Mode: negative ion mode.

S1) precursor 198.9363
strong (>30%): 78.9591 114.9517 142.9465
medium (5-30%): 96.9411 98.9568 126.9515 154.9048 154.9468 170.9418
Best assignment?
Reads as inorganic or metal-containing ion. Observed at 189 s. Energy setting: 60.

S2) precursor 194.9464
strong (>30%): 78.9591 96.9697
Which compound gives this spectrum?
Reads as inorganic or metal-containing ion. Observed at 197 s. Energy setting: 60.

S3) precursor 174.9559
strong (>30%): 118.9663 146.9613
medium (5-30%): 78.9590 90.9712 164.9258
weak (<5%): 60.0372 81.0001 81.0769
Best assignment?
Reads as inorganic or metal-containing ion. Observed at 212 s. Energy setting: 60.

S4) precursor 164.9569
strong (>30%): 78.9591 [O3P- loss of CH3NaO3] 96.9697 [H2O4P- loss of CHNaO2]
Identity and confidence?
Tentatively dihydroxymethyl dihydrogen phosphate, O=P(O)(O)OC(O)O or a related isomer (CH5O6P, [M+Na-2H]-). This ion alone may not settle the call. Observed at 209 s. Energy setting: 60.

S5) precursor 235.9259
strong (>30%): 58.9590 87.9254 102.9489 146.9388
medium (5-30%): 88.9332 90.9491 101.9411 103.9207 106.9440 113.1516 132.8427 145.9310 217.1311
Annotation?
Reads as inorganic or metal-containing ion. Observed at 220 s. Energy setting: 60.

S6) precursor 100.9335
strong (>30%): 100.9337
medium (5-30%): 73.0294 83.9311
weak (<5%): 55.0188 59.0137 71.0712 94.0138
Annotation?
Reads as inorganic or metal-containing ion. This scan alone may not settle the call. Observed at 193 s. Energy setting: 60.

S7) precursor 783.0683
strong (>30%): 275.0203 [C13H7O7-] 300.9992
medium (5-30%): 117.0345 [C8H5O-] 133.0294 [C8H5O2-] 145.0298 [C9H5O2-] 147.0453 [C9H7O2-] 173.0244 201.0192 203.0351 [C11H7O4-] 229.0143 257.0098 299.9910
weak (<5%): 185.0247 258.0161
Which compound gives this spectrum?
Tentatively O=C1OC2C(O)OC3COC(=O)c4cc(O)c(O)c(O)c4-c4c(cc(O)c(O)c4O)C(=O)OC3C2OC(=O)c2cc(O)c(O)c(O)c2-c2cc1c(O)c(O)c2O or a related isomer (C34H24O22, [M-H]-). Likely class: Tannins. Observed at 192 s. Energy setting: 60.
Chance of each structure for C34H24O22 [M-H]-: Pedunculagin, O=C1OCC2OC(O)C3OC(=O)c4cc(O)c(O)c(O)c4-c4c(cc(O)c(O)c4O)C(=O)OC3C2OC(=O)c2cc(O)c(O)c(O)c2-c2c1cc(O)c(O)c2O: 35% | O=C1OCC2OC(O)C3OC(=O)c4cc(O)c(O)c(O)c4-c4c(cc(O)c(O)c4O)C(=O)OC2C3OC(=O)c2cc(O)c(O)c(O)c2-c2c1cc(O)c(O)c2O: 5% | O=C1OC2C(O)OC3COC(=O)c4cc(O)c(O)c(O)c4-c4c(cc(O)c(O)c4O)C(=O)OC3C2OC(=O)c2cc(O)c(O)c(O)c2-c2cc1c(O)c(O)c2O: 4% | O=C1OCC2OC3OC(=O)c4cc(O)c(O)c(O)c4-c4c(cc(O)c(O)c4O)C(=O)OC(C3O)C2OC(=O)c2cc(O)c(O)c(O)c2-c2c1cc(O)c(O)c2O: 3% | other: 53%

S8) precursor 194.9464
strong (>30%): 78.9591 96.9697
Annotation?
Reads as inorganic or metal-containing ion. Observed at 188 s. Energy setting: 60.

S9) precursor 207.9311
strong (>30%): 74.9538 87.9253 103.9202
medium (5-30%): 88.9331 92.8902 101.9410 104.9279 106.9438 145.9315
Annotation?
Reads as inorganic or metal-containing ion. Observed at 200 s. Energy setting: 60.

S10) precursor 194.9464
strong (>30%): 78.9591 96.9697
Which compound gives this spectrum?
Reads as inorganic or metal-containing ion. Observed at 215 s. Energy setting: 60.

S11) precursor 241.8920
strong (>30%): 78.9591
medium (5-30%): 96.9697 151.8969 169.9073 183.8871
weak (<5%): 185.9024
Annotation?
Reads as inorganic or metal-containing ion. Observed at 186 s. Energy setting: 60.

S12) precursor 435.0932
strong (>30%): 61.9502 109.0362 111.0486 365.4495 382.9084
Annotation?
Best ion formula, uncertain: C20H19O11-. Some main peaks are unassigned, so the spectrum may be mixed. Observed at 211 s. Energy setting: 60.

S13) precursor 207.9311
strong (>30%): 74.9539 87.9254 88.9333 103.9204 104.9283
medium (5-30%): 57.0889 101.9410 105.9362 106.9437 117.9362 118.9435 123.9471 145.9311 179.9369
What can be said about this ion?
Reads as inorganic or metal-containing ion. Observed at 187 s. Energy setting: 60.

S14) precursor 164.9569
strong (>30%): 78.9591 [O3P- loss of CH3NaO3] 96.9697 [H2O4P- loss of CHNaO2]
Best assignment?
Tentatively dihydroxymethyl dihydrogen phosphate, O=P(O)(O)OC(O)O or a related isomer (CH5O6P, [M+Na-2H]-). This ion alone may not settle the call. Observed at 200 s. Energy setting: 60.

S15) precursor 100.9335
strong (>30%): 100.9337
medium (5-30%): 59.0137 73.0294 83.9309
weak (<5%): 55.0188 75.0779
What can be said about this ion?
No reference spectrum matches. No formula scored well. Observed at 222 s. Energy setting: 60.

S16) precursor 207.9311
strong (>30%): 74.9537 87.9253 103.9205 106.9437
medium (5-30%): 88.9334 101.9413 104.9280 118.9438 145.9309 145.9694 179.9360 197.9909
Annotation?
Reads as inorganic or metal-containing ion. Observed at 218 s. Energy setting: 60.

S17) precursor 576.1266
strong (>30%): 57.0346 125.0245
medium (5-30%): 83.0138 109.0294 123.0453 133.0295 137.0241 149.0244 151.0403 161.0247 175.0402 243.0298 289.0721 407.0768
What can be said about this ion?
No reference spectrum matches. No formula scored well. Low-mass fragments fit 137.0241 C7H5O3-, 125.0245 C6H5O3-, 123.0453 C7H7O2-, 109.0294 C6H5O2-, 83.0138 C4H3O2-, 57.0346 C3H5O-. Observed at 220 s. Energy setting: 60.

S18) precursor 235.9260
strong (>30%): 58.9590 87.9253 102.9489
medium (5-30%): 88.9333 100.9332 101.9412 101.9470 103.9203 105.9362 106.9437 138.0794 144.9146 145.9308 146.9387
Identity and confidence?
Reads as inorganic or metal-containing ion. Observed at 193 s. Energy setting: 60.

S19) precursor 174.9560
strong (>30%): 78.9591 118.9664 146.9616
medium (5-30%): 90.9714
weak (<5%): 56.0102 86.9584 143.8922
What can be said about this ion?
Reads as inorganic or metal-containing ion. Observed at 203 s. Energy setting: 60.

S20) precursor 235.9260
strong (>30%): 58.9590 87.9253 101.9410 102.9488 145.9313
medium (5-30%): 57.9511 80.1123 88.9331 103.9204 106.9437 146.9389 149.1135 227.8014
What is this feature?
Reads as inorganic or metal-containing ion. Observed at 201 s. Energy setting: 60.

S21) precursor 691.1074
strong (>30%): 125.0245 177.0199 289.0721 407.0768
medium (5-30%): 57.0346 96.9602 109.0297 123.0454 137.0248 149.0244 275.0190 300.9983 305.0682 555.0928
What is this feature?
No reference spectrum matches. No formula scored well. Low-mass fragments fit 125.0245 C6H5O3-, 123.0454 C7H7O2-, 109.0297 C6H5O2-, 57.0346 C3H5O-. Observed at 185 s. Energy setting: 60.

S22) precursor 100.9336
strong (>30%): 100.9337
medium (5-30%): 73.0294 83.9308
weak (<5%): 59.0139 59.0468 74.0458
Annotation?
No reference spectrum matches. No formula scored well. Observed at 202 s. Energy setting: 60.

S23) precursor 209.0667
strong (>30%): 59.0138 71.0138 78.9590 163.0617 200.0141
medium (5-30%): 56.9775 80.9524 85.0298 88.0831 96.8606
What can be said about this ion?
Composition C7H13O7-; not identified further. This scan alone may not settle the call. Some main peaks are unassigned, so the spectrum may be mixed. Observed at 191 s. Energy setting: 60.

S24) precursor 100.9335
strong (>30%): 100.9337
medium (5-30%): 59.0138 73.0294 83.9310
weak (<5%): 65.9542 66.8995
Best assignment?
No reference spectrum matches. No formula scored well. Observed at 211 s. Energy setting: 60.

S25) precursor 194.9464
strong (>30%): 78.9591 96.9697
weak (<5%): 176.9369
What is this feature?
Reads as inorganic or metal-containing ion. Observed at 206 s. Energy setting: 60.

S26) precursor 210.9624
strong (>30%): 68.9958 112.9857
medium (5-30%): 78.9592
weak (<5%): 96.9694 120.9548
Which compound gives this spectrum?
Reads as inorganic or metal-containing ion. Observed at 200 s. Energy setting: 60.

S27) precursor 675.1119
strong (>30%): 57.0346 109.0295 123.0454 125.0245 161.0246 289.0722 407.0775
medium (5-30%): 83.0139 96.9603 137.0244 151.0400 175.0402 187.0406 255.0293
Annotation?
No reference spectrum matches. No formula scored well. Low-mass fragments fit 125.0245 C6H5O3-, 123.0454 C7H7O2-, 109.0295 C6H5O2-, 83.0139 C4H3O2-, 57.0346 C3H5O-. Observed at 217 s. Energy setting: 60.

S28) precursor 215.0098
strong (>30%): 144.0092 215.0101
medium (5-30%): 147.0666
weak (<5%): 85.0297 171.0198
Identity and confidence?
Ion C10H3N2O4-, likely [M-H]- of C10H4N2O4; structure open. Observed at 192 s. Energy setting: 60.
Chance of each structure for C10H4N2O4 [M-H]-: pyrrolo[3,4-f]isoindole-1,3,5,7-tetrone, O=c1[nH]c(=O)c2cc3c(=O)[nH]c(=O)c3cc12: 37% | 3,5-diiminofuro[3,4-f][2]benzofuran-1,7-dione, N=c1oc(=O)c2cc3c(=O)oc(=N)c3cc12: 12% | 1,7-dihydropyrrolo[3,2-f]indole-2,3,5,6-tetrone, O=c1[nH]c2cc3[nH]c(=O)c(=O)c3cc2c1=O: 11% | 1,5-dihydropyrrolo[2,3-f]indole-2,3,6,7-tetrone, O=c1[nH]c2cc3c(=O)c(=O)[nH]c3cc2c1=O: 6% | other: 34%

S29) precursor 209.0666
strong (>30%): 59.0138 [C2H3O2- loss of C5H10O5] 71.0140 [C3H3O2- loss of C4H10O5] 78.9590 163.0615 [C6H11O5- loss of CH2O2] 195.8960
Which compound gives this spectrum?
Composition C7H13O7-; not identified further. Likely class: Organooxygen compounds. Observed at 208 s. Energy setting: 60.

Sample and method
Species: Quercus ilex
Mass spectrometer: Thermo Q Exactive Orbitrap
Preparation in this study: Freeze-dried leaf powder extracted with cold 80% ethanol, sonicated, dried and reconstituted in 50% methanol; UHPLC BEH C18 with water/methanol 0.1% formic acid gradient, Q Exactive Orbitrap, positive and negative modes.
Time: day 12
Method: negative mode
Material: leaf
Treatment: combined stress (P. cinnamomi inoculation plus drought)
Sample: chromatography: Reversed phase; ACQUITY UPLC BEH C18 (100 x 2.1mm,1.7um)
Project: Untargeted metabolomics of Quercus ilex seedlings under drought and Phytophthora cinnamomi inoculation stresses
